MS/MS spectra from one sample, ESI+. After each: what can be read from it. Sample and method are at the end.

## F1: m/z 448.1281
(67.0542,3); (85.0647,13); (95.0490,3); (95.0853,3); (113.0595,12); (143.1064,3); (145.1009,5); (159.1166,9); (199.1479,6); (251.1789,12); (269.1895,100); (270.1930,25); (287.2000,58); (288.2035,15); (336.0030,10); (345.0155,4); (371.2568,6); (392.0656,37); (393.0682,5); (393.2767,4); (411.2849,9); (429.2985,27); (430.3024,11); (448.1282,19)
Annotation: Mass differences fit C4H8 to 392.0656. Fragments with one fitting formula: 159.1166 C12H15+, 113.0595 C6H9O2+, 85.0647 C5H9O+. Observed at 336 s.

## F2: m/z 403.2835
(67.0542,22) [C5H7+]; (81.0698,75) [C6H9+]; (93.0698,59) [C7H9+]; (95.0854,100) [C7H11+]; (105.0697,36) [C8H9+]; (107.0854,79) [C8H11+]; (109.1010,59) [C8H13+]; (119.0853,54) [C9H11+]; (121.1010,83); (123.1166,39) [C9H15+]; (133.1010,44) [C10H13+]; (135.1166,73) [C10H15+]; (136.1201,24); (145.1009,62) [C11H13+]; (147.1166,50) [C11H15+]; (149.1322,42) [C11H17+]; (157.1008,24) [C12H13+]; (159.1166,51) [C12H15+]; (161.1323,40) [C12H17+]; (163.1480,25) [C12H19+]; (173.1322,33) [C13H17+]; (201.1635,29) [C15H21+]; (256.2135,36); (356.2656,70); (367.2625,48) [C25H35O2+]; (384.2570,32); (385.2736,47) [C25H37O3+]; (403.2836,66) [precursor]
Annotation: Tentatively terpestacin, CC1=CCC2(C)C(=O)C(O)=C(C(C)CO)C2CC=C(C)C(O)CCC(C)=CCC1 (C25H38O4, [M+H]+). Observed at 343 s.
Chance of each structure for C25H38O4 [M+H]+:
  0.50 terpestacin, CC1=CCC2(C)C(=O)C(O)=C(C(C)CO)C2CC=C(C)C(O)CCC(C)=CCC1
  0.50 not listed

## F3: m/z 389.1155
(81.0698,4) [C6H9+]; (93.0698,3); (95.0854,6) [C7H11+]; (107.0854,4) [C8H11+]; (109.1011,3); (121.1010,4); (135.1167,4); (147.1166,3); (159.1167,3); (235.0881,6) [C14H16ClO+]; (263.0832,4) [C15H16ClO2+]; (291.0778,5) [C16H16ClO3+]; (291.1139,4); (305.0939,3); (319.1089,100) [C18H20ClO3+]; (320.1124,12); (325.2519,3); (333.0883,15) [C18H18ClO4+]; (347.1038,13) [C19H20ClO4+]; (361.1195,4); (389.1141,59) [precursor]
Annotation: Ion C21H22ClO5+, likely [M+H]+ of C21H21ClO5; structure open. Observed at 347 s.

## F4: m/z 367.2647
(55.0545,6) [C4H7+]; (67.0543,9) [C5H7+]; (69.0699,8) [C5H9+]; (71.0855,20) [C5H11+]; (81.0698,12) [C6H9+]; (93.0698,7) [C7H9+]; (95.0854,12) [C7H11+]; (97.1011,9) [C7H13+]; (99.0803,18) [C6H11O+]; (107.0854,12) [C8H11+]; (109.1011,11) [C8H13+]; (119.0854,6) [C9H11+]; (121.1010,7); (125.0959,10) [C8H13O+]; (133.1010,7) [C10H13+]; (135.1167,6) [C10H15+]; (145.1011,6) [C11H13+]; (149.1323,6) [C11H17+]; (157.1010,8) [C12H13+]; (159.1167,6) [C12H15+]; (189.1118,6); (231.1377,10) [C15H19O2+]; (275.2005,7) [C18H27O2+]; (293.2076,57); (294.2149,6); (349.2523,6) [C25H33O+]; (350.2293,5); (367.2624,100) [precursor]
Annotation: Tentative composition C25H35O2+. Observed at 349 s.

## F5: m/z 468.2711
(104.1068,5) [C5H14NO+]; (184.0731,7) [C10H11NNaO+]; (218.0784,8) [C10H13NNaO3+]; (234.0733,5) [C10H13NNaO4+]; (235.1323,4) [C14H19O3+]; (450.2604,100) [C26H37NNaO4+]; (451.2638,19); (468.2683,11) [precursor]
Annotation: Ion C26H39NNaO5+, likely [M+Na]+ of C26H39NO5; structure open. Observed at 350 s.

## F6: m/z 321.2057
(62.0602,98); (67.0542,23) [C5H7+]; (81.0698,40) [C6H9+]; (93.0698,25) [C7H9+]; (95.0854,57) [C7H11+]; (105.0698,40) [C8H9+]; (107.0854,46) [C8H11+]; (109.1011,41) [C8H13+]; (119.0854,41) [C9H11+]; (121.1010,51); (145.1009,55) [C11H13+]; (147.1165,31) [C11H15+]; (159.1165,37) [C12H15+]; (161.1322,100) [C12H17+]; (163.1478,87) [C12H19+]; (171.1165,26) [C13H15+]; (173.1323,24) [C13H17+]; (187.1480,54) [C14H19+]; (189.1274,23) [C13H17O+]; (215.1791,65) [C16H23+]; (217.1947,38) [C16H25+]; (243.1742,28) [C17H23O+]; (257.1892,23) [C18H25O+]; (261.1844,39) [C17H25O2+]; (280.2634,28); (281.1509,28); (285.1844,29) [C19H25O2+]; (303.1941,89) [C19H27O3+]
Annotation: Ion C19H29O4+, likely [M+H]+ of C19H28O4; structure open. Observed at 351 s.

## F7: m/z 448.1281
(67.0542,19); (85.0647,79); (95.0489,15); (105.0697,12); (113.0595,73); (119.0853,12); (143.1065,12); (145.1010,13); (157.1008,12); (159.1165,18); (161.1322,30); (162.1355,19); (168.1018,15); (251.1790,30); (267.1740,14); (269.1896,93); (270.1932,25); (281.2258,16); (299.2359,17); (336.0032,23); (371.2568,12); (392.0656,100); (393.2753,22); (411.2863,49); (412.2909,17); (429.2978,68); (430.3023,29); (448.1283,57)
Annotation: Mass differences fit C4H8 to 392.0656. Fragments with one fitting formula: 168.1018 C9H14NO2+, 161.1322 C12H17+, 159.1165 C12H15+, 157.1008 C12H13+, 145.1010 C11H13+, 143.1065 C8H15O2+, 119.0853 C9H11+, 113.0595 C6H9O2+, 105.0697 C8H9+, 95.0489 C6H7O+, 85.0647 C5H9O+, 67.0542 C5H7+. Tentative formulas, best first: C18H28NO8P2+ 0.13. Observed at 354 s.

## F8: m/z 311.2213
(55.0545,5) [C4H7+]; (67.0543,7) [C5H7+]; (69.0699,5) [C5H9+]; (71.0855,4) [C5H11+]; (79.0541,7) [C6H7+]; (81.0334,9) [C5H5O+]; (81.0698,17) [C6H9+]; (83.0854,10) [C6H11+]; (93.0697,6) [C7H9+]; (95.0490,10) [C6H7O+]; (95.0854,8) [C7H11+]; (97.1011,4); (105.0698,5) [C8H9+]; (107.0854,8) [C8H11+]; (109.0647,31) [C7H9O+]; (109.1010,4); (111.0803,7) [C7H11O+]; (119.0853,4) [C9H11+]; (121.1010,5); (137.0596,55) [C8H9O2+]; (147.1167,5) [C11H15+]; (165.1272,32) [C11H17O+]; (262.2523,5); (275.2008,15) [C18H27O2+]; (292.2628,10); (293.2113,65) [C18H29O3+]; (294.2155,8); (294.2786,100)
Annotation: Ion C18H31O4+, likely [M+H]+ of C18H30O4; structure open. Observed at 355 s.

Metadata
Organism: Alternaria
Instrument: Q Exactive
Time: 3 weeks
Method: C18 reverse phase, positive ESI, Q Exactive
Material: fungal culture extract
Extract: ethyl acetate
Title: Chemical and Genetic Fungal Diversity
